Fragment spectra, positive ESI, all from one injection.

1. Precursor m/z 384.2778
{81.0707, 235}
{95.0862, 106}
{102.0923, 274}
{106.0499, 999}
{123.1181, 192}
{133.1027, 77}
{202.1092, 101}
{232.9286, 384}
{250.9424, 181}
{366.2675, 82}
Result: Fragments with one fitting formula: 106.0499 C3H8NO3+, 95.0862 C7H11+, 81.0707 C6H9+. Eluted at 3.6 min.

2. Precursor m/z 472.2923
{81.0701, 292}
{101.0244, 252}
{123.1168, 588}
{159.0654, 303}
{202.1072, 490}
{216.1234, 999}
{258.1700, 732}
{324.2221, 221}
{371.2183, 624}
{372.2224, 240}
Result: Fragments with one fitting formula: 123.1168 C9H15+, 81.0701 C6H9+. Eluted at 3.7 min.

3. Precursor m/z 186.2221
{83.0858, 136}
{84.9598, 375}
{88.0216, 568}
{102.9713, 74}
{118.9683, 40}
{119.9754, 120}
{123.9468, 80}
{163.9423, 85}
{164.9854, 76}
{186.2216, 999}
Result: Ion formula probably C12H28N+. The call may need more than this one scan. Eluted at 3.7 min.

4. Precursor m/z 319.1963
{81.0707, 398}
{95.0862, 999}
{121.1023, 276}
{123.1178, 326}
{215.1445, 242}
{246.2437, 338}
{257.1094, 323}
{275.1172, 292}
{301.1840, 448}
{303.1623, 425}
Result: Fragments with one fitting formula: 95.0862 C7H11+, 81.0707 C6H9+. Eluted at 3.8 min.

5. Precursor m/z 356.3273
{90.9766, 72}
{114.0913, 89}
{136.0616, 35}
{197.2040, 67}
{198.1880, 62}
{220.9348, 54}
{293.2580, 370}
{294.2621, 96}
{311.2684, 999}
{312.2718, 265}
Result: Neutral losses: C2H7N to 311.2684. Formula candidates: C20H42N3O2+ (41% of fragment height). Eluted at 3.9 min.

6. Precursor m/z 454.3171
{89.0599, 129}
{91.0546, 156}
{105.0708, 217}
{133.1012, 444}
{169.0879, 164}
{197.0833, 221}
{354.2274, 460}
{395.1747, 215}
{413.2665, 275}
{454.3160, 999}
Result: Fragments with one fitting formula: 133.1012 C10H13+, 91.0546 C7H7+, 89.0599 C4H9O2+. Commonly read as 91.0546 (benzyl or tropylium), 89.0599 (polyethylene glycol unit), though other structures fit. Eluted at 4.2 min.

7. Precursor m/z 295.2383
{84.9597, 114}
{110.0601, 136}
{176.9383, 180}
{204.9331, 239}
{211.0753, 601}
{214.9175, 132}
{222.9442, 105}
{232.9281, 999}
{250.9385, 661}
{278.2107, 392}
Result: Ion formula probably C17H31N2O2+. Some main peaks are unassigned, so the spectrum may be mixed. Eluted at 4.3 min.

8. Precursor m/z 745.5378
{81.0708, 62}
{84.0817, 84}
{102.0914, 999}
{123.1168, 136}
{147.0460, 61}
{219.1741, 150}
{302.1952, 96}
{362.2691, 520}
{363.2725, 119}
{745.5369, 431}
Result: Ion formula probably C43H73N2O8+. Confidence 0.74. Eluted at 4.4 min.
Fragment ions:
  81.0708: C6H9+
  84.0817: C5H10N+
  102.0914: C5H12NO+
  123.1168: C9H15+
  219.1741: C15H23O+
  302.1952: C15H28NO5+
  362.2691: C22H36NO3+
  745.5369: precursor

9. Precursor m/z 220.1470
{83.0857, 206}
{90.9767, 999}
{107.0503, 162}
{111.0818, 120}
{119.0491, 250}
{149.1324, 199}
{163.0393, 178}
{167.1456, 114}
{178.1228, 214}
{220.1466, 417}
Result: Fragments with one fitting formula: 149.1324 C11H17+, 83.0857 C6H11+. Eluted at 4.6 min.

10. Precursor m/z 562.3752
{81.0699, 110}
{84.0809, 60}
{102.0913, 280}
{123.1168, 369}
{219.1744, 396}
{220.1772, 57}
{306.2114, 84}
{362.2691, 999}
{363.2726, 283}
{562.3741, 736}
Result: Ion formula probably C32H52NO7+. Confidence 0.61. Eluted at 4.7 min.
Possible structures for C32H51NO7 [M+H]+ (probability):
  CC(C)(C)c1cc(CCC(=O)OCCN2C(C)(C)CC(OC(=O)CCC(=O)O)CC2(C)C)cc(C(C)(C)C)c1O (in silico) 19%
  none of these 81%
Fragment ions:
  81.0699: C6H9+
  84.0809: C5H10N+
  102.0913: C5H12NO+
  123.1168: C9H15+
  219.1744: C15H23O+
  362.2691: C22H36NO3+
  562.3741: precursor

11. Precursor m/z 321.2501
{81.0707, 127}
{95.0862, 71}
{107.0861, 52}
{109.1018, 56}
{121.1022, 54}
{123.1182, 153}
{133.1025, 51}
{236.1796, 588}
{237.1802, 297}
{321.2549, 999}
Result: Fragments with one fitting formula: 109.1018 C8H13+, 107.0861 C8H11+, 95.0862 C7H11+, 81.0707 C6H9+. Eluted at 4.7 min.

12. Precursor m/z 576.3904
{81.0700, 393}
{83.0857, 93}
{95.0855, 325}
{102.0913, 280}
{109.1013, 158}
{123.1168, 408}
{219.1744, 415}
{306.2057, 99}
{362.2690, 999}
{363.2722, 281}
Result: Formula candidates: C33H54NO7+ (91% of fragment height). Assuming C33H54NO7+: peaks explained: 362.2690 C22H36NO3+, 306.2057 C18H28NO3+, 219.1744 C15H23O+, 123.1168 C9H15+, 109.1013 C8H13+, 102.0913 C5H12NO+, 95.0855 C7H11+, 83.0857 C6H11+, 81.0700 C6H9+. Eluted at 4.9 min.

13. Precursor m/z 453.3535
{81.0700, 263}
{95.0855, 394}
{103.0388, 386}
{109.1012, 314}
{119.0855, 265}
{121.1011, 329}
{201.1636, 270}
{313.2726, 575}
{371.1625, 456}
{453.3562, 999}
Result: Fragments with one fitting formula: 121.1011 C9H13+, 119.0855 C9H11+, 109.1012 C8H13+, 103.0388 C4H7O3+, 95.0855 C7H11+, 81.0700 C6H9+. Eluted at 5.1 min.

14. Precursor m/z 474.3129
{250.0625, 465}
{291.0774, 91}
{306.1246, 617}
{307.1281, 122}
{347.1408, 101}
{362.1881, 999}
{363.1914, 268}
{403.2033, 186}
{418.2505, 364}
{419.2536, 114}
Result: Ion formula probably C28H45NO3P+. Confidence 0.72. Eluted at 5.8 min.
Possible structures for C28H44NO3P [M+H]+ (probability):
  CC(C)(C)c1ccc(OP(N)(=O)Oc2ccc(C(C)(C)C)cc2C(C)(C)C)c(C(C)(C)C)c1 (in silico) 18%
  none of these 82%
Fragment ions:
  250.0625: C12H13NO3P+
  306.1246: C16H21NO3P+
  362.1881: C20H29NO3P+
  418.2505: C24H37NO3P+ (loss of C4H8)

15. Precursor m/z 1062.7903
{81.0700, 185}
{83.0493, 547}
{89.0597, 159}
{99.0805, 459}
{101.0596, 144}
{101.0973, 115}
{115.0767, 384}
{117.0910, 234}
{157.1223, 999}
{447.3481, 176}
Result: Fragments with one fitting formula: 89.0597 C4H9O2+, 83.0493 C5H7O+, 81.0700 C6H9+. Commonly read as 89.0597 (polyethylene glycol unit), though other structures fit. Eluted at 5.9 min.

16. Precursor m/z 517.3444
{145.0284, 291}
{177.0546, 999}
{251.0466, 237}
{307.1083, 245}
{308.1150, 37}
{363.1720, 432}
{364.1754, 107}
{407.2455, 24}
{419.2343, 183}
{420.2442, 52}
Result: Formula candidates: C33H45N2O3+ (87% of fragment height). Eluted at 6.3 min.

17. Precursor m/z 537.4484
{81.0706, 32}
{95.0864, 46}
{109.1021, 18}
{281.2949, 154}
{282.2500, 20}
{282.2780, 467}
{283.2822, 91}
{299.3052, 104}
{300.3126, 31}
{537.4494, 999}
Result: Fragments with one fitting formula: 95.0864 C7H11+, 81.0706 C6H9+. Formula candidates: C28H61N2O7+ (66% of fragment height). Eluted at 6.6 min.

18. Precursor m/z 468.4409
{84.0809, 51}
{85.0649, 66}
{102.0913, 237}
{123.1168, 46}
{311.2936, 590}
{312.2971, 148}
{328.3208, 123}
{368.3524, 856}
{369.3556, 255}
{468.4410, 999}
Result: Tentatively CCCCCCCCCCCCCCCCCC(=O)OCCN1C(C)(C)CC(O)CC1(C)C or a related isomer (C29H57NO3, [M+H]+). Confidence 0.62. Eluted at 6.6 min.
Possible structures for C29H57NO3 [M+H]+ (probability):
  CCCCCCCCCCCCCCCCCC(=O)OCCN1C(C)(C)CC(O)CC1(C)C 62%
  none of these 38%
Fragment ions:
  84.0809: C5H10N+
  85.0649: C5H9O+
  102.0913: C5H12NO+
  123.1168: C9H15+
  311.2936: C20H39O2+
  328.3208: C20H42NO2+
  368.3524: C23H46NO2+
  468.4410: precursor

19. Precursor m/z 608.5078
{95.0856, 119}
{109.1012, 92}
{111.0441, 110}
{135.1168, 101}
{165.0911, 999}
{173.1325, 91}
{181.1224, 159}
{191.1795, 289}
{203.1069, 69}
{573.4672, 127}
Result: Fragments with one fitting formula: 173.1325 C13H17+, 135.1168 C10H15+, 111.0441 C6H7O2+, 109.1012 C8H13+, 95.0856 C7H11+. Formula candidates: C40H66NO3+ (96% of fragment height); C33H70NO8+ (95% of fragment height). Eluted at 7.0 min.

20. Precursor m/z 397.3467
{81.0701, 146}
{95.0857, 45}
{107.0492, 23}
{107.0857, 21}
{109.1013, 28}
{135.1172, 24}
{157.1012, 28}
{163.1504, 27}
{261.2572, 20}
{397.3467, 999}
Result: C28H45O+; most likely C28H44O as [M+H]+. No structure assigned. Confidence 0.75. Eluted at 7.0 min.
Possible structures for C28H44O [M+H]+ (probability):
  campesta-3,5-dien-7-one, CC(C)C(C)CCC(C)C1CCC2C3C(=O)C=C4C=CCCC4(C)C3CCC12C 10%
  none of these 90%
Fragment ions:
  81.0701: C6H9+
  95.0857: C7H11+
  107.0492: C7H7O+
  107.0857: C8H11+
  109.1013: C8H13+
  135.1172: C10H15+
  157.1012: C12H13+
  261.2572: C19H33+
  397.3467: precursor

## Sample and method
Organism: Zea mays with Bacillus subtilis
MS platform: Q-Exactive
Study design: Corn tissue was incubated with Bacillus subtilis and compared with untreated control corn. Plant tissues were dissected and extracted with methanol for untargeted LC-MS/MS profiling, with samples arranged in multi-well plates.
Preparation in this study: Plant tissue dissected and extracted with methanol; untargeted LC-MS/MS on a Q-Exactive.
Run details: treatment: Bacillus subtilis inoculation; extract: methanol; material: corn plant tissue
Study: Corn-Bacillus Interaction V
Tags: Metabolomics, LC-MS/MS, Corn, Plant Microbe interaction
